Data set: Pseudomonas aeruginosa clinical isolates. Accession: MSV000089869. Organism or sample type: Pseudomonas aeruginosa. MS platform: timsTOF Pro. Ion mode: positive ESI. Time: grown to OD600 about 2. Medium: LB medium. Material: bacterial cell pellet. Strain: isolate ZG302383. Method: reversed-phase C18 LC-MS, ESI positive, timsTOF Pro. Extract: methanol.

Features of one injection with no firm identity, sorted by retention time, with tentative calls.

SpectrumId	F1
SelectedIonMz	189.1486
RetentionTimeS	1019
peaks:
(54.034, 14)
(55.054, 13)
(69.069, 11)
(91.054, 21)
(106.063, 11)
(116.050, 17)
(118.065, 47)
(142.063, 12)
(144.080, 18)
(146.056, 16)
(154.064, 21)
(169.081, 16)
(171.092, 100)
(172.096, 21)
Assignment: Best ion formula, uncertain: C10H21O3+. This scan alone may not settle the call. Much of the strong signal is not assigned to this ion.

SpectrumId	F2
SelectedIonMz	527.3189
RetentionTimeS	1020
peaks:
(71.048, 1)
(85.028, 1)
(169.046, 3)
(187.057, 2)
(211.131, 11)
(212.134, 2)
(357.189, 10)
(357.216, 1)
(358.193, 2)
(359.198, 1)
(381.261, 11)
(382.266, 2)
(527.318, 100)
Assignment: Likely Rha-C10-C10, CCCCCCCC(CC(=O)O)OC(=O)CC(CCCCCCC)OC1OC(C)C(O)C(O)C1O or a close isomer (C26H48O9, [M+Na]+). Likely class: Fatty Acyls.
Assigned peaks: 71.048 C4H7O+ | 85.028 C4H5O2+ | 187.057 C6H12NaO5+ | 211.131 C10H20NaO3+ | 357.189 C16H30NaO7+ | 381.261 C20H38NaO5+ | 527.318 C26H48NaO9+ precursor
Candidates for C26H48O9 [M+Na]+, with the chance of each: 0.81 Rha-C10-C10, CCCCCCCC(CC(=O)O)OC(=O)CC(CCCCCCC)OC1OC(C)C(O)C(O)C1O | 0.19 none of these

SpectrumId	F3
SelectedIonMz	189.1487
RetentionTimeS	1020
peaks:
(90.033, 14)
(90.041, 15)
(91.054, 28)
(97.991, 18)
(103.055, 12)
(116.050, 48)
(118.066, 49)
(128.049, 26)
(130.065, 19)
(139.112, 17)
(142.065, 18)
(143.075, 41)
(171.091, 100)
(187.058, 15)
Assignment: Best ion formula, uncertain: C10H21O3+. This scan alone may not settle the call.

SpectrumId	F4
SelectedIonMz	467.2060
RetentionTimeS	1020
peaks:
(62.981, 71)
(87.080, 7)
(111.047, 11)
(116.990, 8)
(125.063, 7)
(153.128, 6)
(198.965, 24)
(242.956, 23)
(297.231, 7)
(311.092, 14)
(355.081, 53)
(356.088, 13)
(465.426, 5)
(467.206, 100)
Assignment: Best ion formula, uncertain: C25H32NaO7+. This scan alone may not settle the call.

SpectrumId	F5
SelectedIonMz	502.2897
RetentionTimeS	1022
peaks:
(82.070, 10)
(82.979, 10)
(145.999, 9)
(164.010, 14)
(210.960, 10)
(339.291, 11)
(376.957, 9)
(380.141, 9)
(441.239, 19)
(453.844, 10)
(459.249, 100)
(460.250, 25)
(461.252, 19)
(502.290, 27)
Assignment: Likely the lipid LPE 18:1 (C23H46NO7P, [M+Na]+).
Assigned peaks: 145.999 C4H5NO3P+ | 339.291 C21H39O3+ | 441.239 C21H39NaO6P+ loss of C2H7NO | 459.249 C21H41NaO7P+ loss of C2H5N | 502.290 C23H46NNaO7P+ precursor

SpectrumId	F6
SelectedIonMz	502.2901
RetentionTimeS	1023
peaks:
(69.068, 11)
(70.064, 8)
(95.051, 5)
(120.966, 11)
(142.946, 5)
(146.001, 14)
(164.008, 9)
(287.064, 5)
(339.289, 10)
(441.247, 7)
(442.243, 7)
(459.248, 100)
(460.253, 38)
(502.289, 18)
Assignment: Tentatively the lipid LPE 18:1 (C23H46NO7P, [M+Na]+). This scan alone may not settle the call.
Assigned peaks: 146.001 C4H5NO3P+ | 164.008 C2H8NNaO4P+ | 459.248 C21H41NaO7P+ loss of C2H5N | 502.289 C23H46NNaO7P+ precursor

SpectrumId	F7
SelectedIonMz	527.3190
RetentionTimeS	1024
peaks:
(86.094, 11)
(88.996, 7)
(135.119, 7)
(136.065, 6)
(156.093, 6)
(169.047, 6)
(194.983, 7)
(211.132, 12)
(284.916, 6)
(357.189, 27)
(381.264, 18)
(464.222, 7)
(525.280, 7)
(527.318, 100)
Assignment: Likely Rha-C10-C10, CCCCCCCC(CC(=O)O)OC(=O)CC(CCCCCCC)OC1OC(C)C(O)C(O)C1O or a close isomer (C26H48O9, [M+Na]+).

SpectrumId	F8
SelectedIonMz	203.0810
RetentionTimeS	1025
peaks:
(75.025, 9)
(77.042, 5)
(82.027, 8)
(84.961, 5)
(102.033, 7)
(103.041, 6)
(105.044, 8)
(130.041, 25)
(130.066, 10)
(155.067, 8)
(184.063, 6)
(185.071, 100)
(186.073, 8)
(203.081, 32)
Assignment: [M+H]+ of C11H10N2O2; best candidate, uncertain: Vasicinone, O=c1c2ccccc2nc2n1CCC2O. Likely class: Diazanaphthalenes.
Assigned peaks: 102.033 C7H4N+ | 130.041 C9H6O+• | 130.066 C9H8N+ loss of C2H3NO2 | 185.071 C11H9N2O+ loss of H2O | 203.081 C11H11N2O2+ precursor
Candidates for C11H10N2O2 [M+H]+, with the chance of each: 0.63 Vasicinone, O=c1c2ccccc2nc2n1CCC2O | 0.37 none of these

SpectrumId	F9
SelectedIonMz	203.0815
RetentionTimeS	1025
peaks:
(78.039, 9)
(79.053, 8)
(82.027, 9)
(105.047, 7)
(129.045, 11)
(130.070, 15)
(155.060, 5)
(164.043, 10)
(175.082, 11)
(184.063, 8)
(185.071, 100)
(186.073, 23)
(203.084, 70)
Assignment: Losses from the precursor: H2O to 185.071. Formula candidates: C11H11N2O2+ (41% of fragment height). Top candidate: [M+H]+ of C11H10N2O2. Assuming C11H11N2O2+: fragments: 185.071 C11H9N2O+, 155.060 C10H7N2+, 129.045 C8H5N2+. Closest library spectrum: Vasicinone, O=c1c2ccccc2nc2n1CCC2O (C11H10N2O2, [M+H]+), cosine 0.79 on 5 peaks; too weak to name it.

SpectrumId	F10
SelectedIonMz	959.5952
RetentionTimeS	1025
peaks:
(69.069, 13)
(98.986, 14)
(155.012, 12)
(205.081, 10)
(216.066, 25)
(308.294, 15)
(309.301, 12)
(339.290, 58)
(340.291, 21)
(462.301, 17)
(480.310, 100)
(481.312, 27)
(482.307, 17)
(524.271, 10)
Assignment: Small ions: 69.069 C5H9+. Formula: undetermined. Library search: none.

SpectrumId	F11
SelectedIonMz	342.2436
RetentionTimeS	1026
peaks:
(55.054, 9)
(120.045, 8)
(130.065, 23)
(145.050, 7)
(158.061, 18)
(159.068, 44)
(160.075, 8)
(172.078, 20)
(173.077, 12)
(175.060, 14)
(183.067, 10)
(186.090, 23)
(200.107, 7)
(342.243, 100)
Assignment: Best ion formula, uncertain: C22H32NO2+. This scan alone may not settle the call.

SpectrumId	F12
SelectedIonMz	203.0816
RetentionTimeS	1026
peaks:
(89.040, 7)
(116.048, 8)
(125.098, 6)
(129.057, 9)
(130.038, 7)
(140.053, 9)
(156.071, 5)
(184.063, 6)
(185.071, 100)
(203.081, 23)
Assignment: [M+H]+ of C11H10N2O2; best candidate, uncertain: Vasicinone, O=c1c2ccccc2nc2n1CCC2O.
Assigned peaks: 185.071 C11H9N2O+ loss of H2O | 203.081 C11H11N2O2+ precursor
Candidates for C11H10N2O2 [M+H]+, with the chance of each: 0.61 Vasicinone, O=c1c2ccccc2nc2n1CCC2O | 0.39 none of these

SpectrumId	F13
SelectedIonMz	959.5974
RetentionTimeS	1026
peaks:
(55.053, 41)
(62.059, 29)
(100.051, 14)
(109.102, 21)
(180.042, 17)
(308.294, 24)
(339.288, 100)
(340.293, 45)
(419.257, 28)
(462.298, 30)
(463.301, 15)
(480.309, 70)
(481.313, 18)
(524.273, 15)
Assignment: Small ions: 109.102 C8H13+. Formula: undetermined. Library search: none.

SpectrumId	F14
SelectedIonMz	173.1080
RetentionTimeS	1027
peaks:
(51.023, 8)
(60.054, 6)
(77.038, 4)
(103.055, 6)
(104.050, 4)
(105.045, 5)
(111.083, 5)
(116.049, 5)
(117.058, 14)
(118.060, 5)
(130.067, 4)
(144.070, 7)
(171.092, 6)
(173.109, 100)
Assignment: Best ion formula, uncertain: C11H13N2+. This scan alone may not settle the call.
Assigned peaks: 51.023 C4H3+ | 77.038 C6H5+ loss of C5H8N2 | 103.055 C8H7+ loss of C3H6N2 | 104.050 C7H6N+ loss of C4H7N | 105.045 C6H5N2+ loss of C5H8 | 116.049 C8H6N+ loss of C3H7N | 117.058 C8H7N+• | 173.109 C11H13N2+ precursor

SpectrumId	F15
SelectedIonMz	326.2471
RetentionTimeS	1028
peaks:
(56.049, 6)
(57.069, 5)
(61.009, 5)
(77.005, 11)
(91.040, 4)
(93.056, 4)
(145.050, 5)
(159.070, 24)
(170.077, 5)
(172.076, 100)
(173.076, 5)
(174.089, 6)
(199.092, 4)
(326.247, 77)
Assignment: Likely formula C22H31NO ([M+H]+, ion C22H32NO+). This scan alone may not settle the call.
Assigned peaks: 56.049 C3H6N+ | 57.069 C4H9+ | 172.076 C11H10NO+ | 326.247 C22H32NO+ precursor
Candidates for C22H31NO [M+H]+, with the chance of each: 0.06 2-[(Z)-dodec-7-enyl]-1-methylquinolin-4-one, CCCCC=CCCCCCCc1cc(=O)c2ccccc2n1C | 0.04 2-[(Z)-dodec-5-enyl]-1-methylquinolin-4-one, CCCCCCC=CCCCCc1cc(=O)c2ccccc2n1C | 0.90 none of these

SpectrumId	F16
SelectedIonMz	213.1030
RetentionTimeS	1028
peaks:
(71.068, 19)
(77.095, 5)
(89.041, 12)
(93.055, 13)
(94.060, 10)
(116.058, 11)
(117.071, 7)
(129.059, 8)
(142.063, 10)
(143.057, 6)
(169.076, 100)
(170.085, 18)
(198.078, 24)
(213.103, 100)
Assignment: Likely formula C13H12N2O ([M+H]+, ion C13H13N2O+).
Assigned peaks: 169.076 C11H9N2+ loss of C2H4O | 198.078 C12H10N2O+• | 213.103 C13H13N2O+ precursor
Candidates for C13H12N2O [M+H]+, with the chance of each: 0.29 Harmine, COc1ccc2c(c1)[nH]c1c(C)nccc12 | 0.11 6-Methoxyharman, COc1ccc2[nH]c3c(C)nccc3c2c1 | 0.06 7-methoxy-1-methyl-5H-pyrido[4,3-b]indole, COc1ccc2c(c1)[nH]c1ccnc(C)c12 | 0.54 none of these

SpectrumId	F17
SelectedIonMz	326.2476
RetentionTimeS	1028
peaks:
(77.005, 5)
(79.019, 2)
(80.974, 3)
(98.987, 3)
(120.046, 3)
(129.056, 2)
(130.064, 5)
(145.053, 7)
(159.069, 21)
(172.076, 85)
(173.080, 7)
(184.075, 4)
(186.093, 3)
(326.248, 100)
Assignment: Likely formula C22H31NO ([M+H]+, ion C22H32NO+). This scan alone may not settle the call.
Assigned peaks: 172.076 C11H10NO+ | 326.248 C22H32NO+ precursor
Candidates for C22H31NO [M+H]+, with the chance of each: 0.06 2-[(Z)-dodec-7-enyl]-1-methylquinolin-4-one, CCCCC=CCCCCCCc1cc(=O)c2ccccc2n1C | 0.04 2-[(Z)-dodec-5-enyl]-1-methylquinolin-4-one, CCCCCCC=CCCCCc1cc(=O)c2ccccc2n1C | 0.90 none of these

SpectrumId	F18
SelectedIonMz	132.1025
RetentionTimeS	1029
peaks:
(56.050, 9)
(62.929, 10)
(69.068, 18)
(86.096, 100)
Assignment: [M+H]+ of C6H13NO2; a weak lead is Isoleucine, CCC(C)C(N)C(=O)O or something close to it.
Assigned peaks: 56.050 C3H6N+ loss of C3H8O2 | 86.096 C5H12N+ loss of CH2O2
Candidates for C6H13NO2 [M+H]+, with the chance of each: 0.56 Isoleucine, CCC(C)C(N)C(=O)O | 0.44 none of these

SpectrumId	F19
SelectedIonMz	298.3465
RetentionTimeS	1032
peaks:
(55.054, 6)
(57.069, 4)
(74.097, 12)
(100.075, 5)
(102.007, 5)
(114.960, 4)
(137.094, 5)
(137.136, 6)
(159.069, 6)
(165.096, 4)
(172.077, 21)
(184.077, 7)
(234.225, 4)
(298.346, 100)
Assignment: Composition C20H44N+; not identified further.

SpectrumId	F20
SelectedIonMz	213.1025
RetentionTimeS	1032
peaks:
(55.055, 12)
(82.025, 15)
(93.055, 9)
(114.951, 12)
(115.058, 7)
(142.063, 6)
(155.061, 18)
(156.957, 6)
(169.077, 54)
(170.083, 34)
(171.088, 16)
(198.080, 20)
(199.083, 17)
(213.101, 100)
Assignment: Small ions: 155.061 C10H7N2+, 93.055 C3H9O3+, 55.055 C4H7+. Formula: undetermined. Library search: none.

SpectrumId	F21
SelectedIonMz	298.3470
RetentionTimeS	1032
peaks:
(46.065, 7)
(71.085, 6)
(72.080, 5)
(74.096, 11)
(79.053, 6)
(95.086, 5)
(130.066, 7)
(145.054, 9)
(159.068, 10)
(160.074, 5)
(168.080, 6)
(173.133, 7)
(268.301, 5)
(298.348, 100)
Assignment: Small ions: 95.086 C7H11+, 74.096 C4H12N+, 46.065 C2H8N+. Formula: undetermined. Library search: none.

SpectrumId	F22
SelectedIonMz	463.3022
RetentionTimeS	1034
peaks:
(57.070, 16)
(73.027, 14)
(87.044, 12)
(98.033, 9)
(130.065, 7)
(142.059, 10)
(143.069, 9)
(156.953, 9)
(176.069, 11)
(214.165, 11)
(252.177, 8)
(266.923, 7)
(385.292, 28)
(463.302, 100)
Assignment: Small ions: 130.065 C9H8N+, 87.044 C4H7O2+, 57.070 C4H9+. Formula: undetermined. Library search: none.

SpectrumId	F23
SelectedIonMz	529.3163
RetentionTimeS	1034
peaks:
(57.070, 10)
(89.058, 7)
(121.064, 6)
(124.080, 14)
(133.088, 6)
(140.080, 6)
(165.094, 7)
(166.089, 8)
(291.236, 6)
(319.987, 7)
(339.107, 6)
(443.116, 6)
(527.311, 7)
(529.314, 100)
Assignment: Small ions: 57.070 C4H9+. Formula: undetermined. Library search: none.

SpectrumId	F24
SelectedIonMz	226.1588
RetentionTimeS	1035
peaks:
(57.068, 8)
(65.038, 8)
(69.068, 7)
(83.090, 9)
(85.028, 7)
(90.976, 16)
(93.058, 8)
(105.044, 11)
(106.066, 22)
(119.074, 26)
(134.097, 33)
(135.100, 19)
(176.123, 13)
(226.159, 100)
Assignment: Composition C16H20N+; not identified further.

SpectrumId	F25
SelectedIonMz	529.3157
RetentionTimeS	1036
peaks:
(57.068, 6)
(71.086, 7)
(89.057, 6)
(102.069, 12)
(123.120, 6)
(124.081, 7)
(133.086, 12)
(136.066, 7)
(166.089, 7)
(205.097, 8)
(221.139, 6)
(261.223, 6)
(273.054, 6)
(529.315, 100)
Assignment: Small ions: 133.086 C6H13O3+, 71.086 C5H11+. Formula: undetermined. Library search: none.

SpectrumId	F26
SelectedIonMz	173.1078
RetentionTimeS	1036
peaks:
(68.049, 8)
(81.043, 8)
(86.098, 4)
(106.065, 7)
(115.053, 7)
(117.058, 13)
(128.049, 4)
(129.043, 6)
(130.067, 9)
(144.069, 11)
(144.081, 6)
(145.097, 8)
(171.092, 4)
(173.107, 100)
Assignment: Best ion formula, uncertain: C11H13N2+.
Assigned peaks: 68.049 C4H6N+ | 106.065 C7H8N+ loss of C4H5N | 117.058 C8H7N+• | 128.049 C9H6N+ loss of C2H7N | 144.069 C9H8N2+• | 144.081 C10H10N+ loss of CH3N | 173.107 C11H13N2+ precursor

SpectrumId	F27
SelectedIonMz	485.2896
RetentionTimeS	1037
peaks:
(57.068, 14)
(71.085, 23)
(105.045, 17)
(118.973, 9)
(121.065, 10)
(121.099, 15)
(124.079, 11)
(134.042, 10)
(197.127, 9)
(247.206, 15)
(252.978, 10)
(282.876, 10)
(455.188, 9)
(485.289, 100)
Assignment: Small ions: 121.065 C8H9O+, 105.045 C6H5N2+. Formula: undetermined. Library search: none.

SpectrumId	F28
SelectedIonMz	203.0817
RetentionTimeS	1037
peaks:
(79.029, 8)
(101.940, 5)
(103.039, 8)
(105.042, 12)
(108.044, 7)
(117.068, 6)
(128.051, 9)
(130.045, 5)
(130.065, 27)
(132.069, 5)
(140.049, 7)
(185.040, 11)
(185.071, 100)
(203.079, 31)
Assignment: [M+H]+ of C11H10N2O2; best candidate, uncertain: Vasicinone, O=c1c2ccccc2nc2n1CCC2O. Likely class: Diazanaphthalenes.
Assigned peaks: 79.029 C4H3N2+ | 108.044 C6H6NO+ loss of C5H5NO | 130.065 C9H8N+ loss of C2H3NO2 | 140.049 C10H6N+ loss of CH5NO2 | 185.071 C11H9N2O+ loss of H2O | 203.079 C11H11N2O2+ precursor
Candidates for C11H10N2O2 [M+H]+, with the chance of each: 0.63 Vasicinone, O=c1c2ccccc2nc2n1CCC2O | 0.37 none of these

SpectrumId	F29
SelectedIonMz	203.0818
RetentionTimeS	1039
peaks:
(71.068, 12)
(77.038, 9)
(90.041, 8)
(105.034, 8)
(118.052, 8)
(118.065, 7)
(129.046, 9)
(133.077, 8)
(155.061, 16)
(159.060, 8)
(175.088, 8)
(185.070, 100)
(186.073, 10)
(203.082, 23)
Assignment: Likely formula C11H10N2O2 ([M+H]+, ion C11H11N2O2+).
Assigned peaks: 77.038 C6H5+ | 105.034 C7H5O+ loss of C4H6N2O | 118.065 C8H8N+ loss of C3H3NO2 | 133.077 C8H9N2+ loss of C3H2O2 | 155.061 C10H7N2+ loss of CH4O2 | 175.088 C10H11N2O+ loss of CO | 185.070 C11H9N2O+ loss of H2O | 203.082 C11H11N2O2+ precursor
Candidates for C11H10N2O2 [M+H]+, with the chance of each: 0.29 Vasicinone, O=c1c2ccccc2nc2n1CCC2O | 0.71 none of these
